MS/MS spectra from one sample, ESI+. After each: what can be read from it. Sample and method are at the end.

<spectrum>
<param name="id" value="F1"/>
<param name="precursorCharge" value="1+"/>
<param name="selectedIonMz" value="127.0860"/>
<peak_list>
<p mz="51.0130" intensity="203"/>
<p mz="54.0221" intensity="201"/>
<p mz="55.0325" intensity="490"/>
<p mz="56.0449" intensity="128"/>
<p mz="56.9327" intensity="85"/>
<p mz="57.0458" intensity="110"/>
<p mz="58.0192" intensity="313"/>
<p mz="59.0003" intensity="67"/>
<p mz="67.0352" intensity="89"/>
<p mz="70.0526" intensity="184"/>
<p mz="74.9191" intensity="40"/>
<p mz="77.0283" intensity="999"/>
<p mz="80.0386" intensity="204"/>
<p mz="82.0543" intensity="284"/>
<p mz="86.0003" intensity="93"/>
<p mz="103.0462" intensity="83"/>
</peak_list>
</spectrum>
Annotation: Composition C6H11N2O+; not identified further. This scan alone may not settle the call. Some main peaks are unassigned, so the spectrum may be mixed. Retention 0.5 min.

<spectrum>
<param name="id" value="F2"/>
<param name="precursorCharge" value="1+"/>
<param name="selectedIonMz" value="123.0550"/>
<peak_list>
<p mz="53.0270" intensity="57"/>
<p mz="55.0322" intensity="38"/>
<p mz="55.0421" intensity="155"/>
<p mz="58.0190" intensity="45"/>
<p mz="70.0537" intensity="330"/>
<p mz="70.9458" intensity="90"/>
<p mz="78.0237" intensity="223"/>
<p mz="79.0302" intensity="66" annotation="C4H3N2+"/>
<p mz="80.0380" intensity="999"/>
<p mz="81.0445" intensity="48" annotation="C4H5N2+"/>
<p mz="82.0529" intensity="234"/>
<p mz="93.0319" intensity="43"/>
<p mz="94.0201" intensity="38"/>
<p mz="96.0291" intensity="89"/>
<p mz="98.0487" intensity="87"/>
<p mz="99.0824" intensity="51"/>
<p mz="105.0378" intensity="38"/>
</peak_list>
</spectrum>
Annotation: C6H7N2O+; most likely C6H6N2O as [M+H]+. No structure assigned. Confidence 0.76. Retention 0.5 min.
Candidates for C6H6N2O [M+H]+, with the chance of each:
2-Acetylpyrazine, CC(=O)c1cnccn1 (0.13)
3-methyl-1H-pyrrolo[3,4-c][1,2]oxazole, Cc1o[nH]c2cncc1-2 (0.04)
other (0.83)

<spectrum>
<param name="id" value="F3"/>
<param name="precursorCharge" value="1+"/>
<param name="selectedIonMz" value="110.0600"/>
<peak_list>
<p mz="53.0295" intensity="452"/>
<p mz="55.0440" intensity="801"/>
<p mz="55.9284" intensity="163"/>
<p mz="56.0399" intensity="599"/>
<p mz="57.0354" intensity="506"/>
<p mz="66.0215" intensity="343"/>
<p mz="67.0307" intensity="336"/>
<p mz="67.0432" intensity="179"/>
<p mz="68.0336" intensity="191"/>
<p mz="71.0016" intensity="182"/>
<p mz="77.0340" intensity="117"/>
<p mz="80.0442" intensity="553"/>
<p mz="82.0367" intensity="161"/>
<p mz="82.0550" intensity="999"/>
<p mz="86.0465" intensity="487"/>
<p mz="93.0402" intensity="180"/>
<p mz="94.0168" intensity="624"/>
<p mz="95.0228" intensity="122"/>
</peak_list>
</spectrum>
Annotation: Composition C6H8NO+; not identified further. This scan alone may not settle the call. Some main peaks are unassigned, so the spectrum may be mixed. Retention 0.5 min.

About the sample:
Species: Antarctic bacteria
Instrument: Agilent QTOF
Run details: medium: YEME; treatment: sodium nitroprusside (SNP)
Study: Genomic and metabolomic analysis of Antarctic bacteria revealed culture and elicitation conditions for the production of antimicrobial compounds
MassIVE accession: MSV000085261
